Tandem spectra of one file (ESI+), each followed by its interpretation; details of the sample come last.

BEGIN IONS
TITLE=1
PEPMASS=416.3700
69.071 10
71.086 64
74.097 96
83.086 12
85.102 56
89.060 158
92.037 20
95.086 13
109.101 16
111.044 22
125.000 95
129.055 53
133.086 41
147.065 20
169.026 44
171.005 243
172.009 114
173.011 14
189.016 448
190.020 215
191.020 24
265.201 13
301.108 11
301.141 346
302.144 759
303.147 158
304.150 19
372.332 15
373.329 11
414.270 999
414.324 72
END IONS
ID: Low-mass fragments fit 89.060 C4H9O2+, 85.102 C6H13+, 74.097 C4H12N+, 71.086 C5H11+. tR 20.3 min.

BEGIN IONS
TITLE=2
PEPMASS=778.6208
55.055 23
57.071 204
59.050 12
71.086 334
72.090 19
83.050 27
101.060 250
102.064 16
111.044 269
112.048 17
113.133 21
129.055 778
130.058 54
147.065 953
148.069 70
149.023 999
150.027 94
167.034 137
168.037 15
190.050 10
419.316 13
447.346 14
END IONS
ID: Low-mass fragments fit 111.044 C6H7O2+, 101.060 C5H9O2+, 71.086 C5H11+, 57.071 C4H9+. tR 20.3 min.

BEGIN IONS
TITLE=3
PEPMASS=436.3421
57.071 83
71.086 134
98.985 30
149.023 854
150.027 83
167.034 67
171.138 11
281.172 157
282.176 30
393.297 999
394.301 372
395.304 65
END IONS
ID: Ion C26H46NO4+, likely [M+NH4]+ of C26H42O4; structure open. tR 20.4 min.

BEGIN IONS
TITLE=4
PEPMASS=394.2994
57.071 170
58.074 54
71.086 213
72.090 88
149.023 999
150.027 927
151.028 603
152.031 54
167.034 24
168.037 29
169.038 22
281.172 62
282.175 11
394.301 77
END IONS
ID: Low-mass fragments fit 71.086 C5H11+, 57.071 C4H9+. tR 20.4 min.

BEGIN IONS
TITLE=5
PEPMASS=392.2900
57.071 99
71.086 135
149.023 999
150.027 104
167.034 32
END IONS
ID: Low-mass fragments fit 71.086 C5H11+, 57.071 C4H9+. tR 20.4 min.

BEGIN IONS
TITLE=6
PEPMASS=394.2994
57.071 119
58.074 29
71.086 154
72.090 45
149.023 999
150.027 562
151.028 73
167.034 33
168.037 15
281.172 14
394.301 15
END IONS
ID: Low-mass fragments fit 71.086 C5H11+, 57.071 C4H9+. tR 20.4 min.

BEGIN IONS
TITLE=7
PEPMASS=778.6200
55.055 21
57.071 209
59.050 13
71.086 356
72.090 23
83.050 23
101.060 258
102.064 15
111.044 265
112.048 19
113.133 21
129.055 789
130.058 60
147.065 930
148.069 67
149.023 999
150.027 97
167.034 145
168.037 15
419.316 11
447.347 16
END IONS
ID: Low-mass fragments fit 111.044 C6H7O2+, 101.060 C5H9O2+, 71.086 C5H11+, 57.071 C4H9+. tR 20.5 min.

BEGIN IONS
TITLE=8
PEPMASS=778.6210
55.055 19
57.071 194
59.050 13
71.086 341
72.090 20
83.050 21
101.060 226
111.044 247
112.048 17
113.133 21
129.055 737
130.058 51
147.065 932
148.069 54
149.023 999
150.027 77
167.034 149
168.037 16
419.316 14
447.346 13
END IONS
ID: Low-mass fragments fit 111.044 C6H7O2+, 101.060 C5H9O2+, 71.086 C5H11+, 57.071 C4H9+. tR 20.5 min.

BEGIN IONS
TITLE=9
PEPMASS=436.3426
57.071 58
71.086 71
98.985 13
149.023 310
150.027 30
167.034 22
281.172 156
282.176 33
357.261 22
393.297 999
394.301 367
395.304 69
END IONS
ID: Ion C26H46NO4+, likely [M+NH4]+ of C26H42O4; structure open. tR 20.5 min.

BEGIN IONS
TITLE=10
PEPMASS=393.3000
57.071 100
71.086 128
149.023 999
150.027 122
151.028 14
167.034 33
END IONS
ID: Ion C22H42NaO4+, likely [M+Na]+ of C22H42O4; structure open. tR 20.5 min.

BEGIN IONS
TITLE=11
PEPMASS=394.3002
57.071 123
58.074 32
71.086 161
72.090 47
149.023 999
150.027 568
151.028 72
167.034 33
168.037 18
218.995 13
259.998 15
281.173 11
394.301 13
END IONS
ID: Low-mass fragments fit 71.086 C5H11+, 57.071 C4H9+. tR 20.5 min.

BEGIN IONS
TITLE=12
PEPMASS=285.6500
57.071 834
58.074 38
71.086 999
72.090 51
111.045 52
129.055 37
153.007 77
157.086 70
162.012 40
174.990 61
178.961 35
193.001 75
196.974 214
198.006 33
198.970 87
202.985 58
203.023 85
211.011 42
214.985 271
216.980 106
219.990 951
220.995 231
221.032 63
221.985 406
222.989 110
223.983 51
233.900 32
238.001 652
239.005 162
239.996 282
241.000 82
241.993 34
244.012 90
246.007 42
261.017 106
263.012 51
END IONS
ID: Low-mass fragments fit 71.086 C5H11+, 57.071 C4H9+. tR 20.6 min.

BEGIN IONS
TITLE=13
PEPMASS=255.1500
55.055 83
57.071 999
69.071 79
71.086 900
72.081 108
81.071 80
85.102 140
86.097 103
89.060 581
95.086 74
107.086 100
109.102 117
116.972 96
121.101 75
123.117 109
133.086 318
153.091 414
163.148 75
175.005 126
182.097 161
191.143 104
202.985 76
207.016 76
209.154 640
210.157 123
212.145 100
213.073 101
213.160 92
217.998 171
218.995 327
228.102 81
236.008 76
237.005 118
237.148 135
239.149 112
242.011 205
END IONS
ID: Neutral losses: HNCO to 212.145. Low-mass fragments fit 163.148 C12H19+, 123.117 C9H15+, 121.101 C9H13+, 109.102 C8H13+, 107.086 C8H11+, 95.086 C7H11+, 86.097 C5H12N+, 85.102 C6H13+, 81.071 C6H9+, 72.081 C4H10N+, 71.086 C5H11+, 69.071 C5H9+, 57.071 C4H9+, 55.055 C4H7+. tR 20.6 min.

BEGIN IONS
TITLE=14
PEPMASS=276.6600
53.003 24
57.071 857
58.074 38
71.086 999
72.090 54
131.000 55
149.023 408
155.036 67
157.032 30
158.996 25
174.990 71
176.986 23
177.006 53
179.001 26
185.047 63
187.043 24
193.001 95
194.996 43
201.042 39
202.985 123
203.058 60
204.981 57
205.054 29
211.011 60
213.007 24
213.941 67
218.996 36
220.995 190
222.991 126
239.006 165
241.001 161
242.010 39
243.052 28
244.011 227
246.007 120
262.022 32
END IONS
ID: Low-mass fragments fit 71.086 C5H11+, 57.071 C4H9+. tR 20.6 min.

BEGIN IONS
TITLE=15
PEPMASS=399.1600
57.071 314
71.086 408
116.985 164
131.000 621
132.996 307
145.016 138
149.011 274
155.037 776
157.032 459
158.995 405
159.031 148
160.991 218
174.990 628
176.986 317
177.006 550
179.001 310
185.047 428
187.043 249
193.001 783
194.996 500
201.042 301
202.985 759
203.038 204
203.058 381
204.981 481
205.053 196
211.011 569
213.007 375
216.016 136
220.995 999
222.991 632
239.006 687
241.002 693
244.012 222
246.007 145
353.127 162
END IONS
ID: Low-mass fragments fit 71.086 C5H11+, 57.071 C4H9+. tR 20.6 min.

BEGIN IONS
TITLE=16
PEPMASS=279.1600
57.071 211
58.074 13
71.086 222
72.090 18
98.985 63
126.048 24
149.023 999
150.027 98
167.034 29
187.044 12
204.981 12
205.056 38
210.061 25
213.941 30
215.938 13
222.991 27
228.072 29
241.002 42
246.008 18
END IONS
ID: Ranked ion formulas (unconfirmed): C16H23O4+, score 0.86. Top candidate: [M+H]+ of C16H22O4. Under C16H23O4+: assigned ions: 149.023 C8H5O3+, 71.086 C5H11+, 57.071 C4H9+. tR 20.6 min.

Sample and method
Source: Theonella swinhoei
Mass spectrometer: Q Exactive
Run details: strain: yellow chemotype
Study: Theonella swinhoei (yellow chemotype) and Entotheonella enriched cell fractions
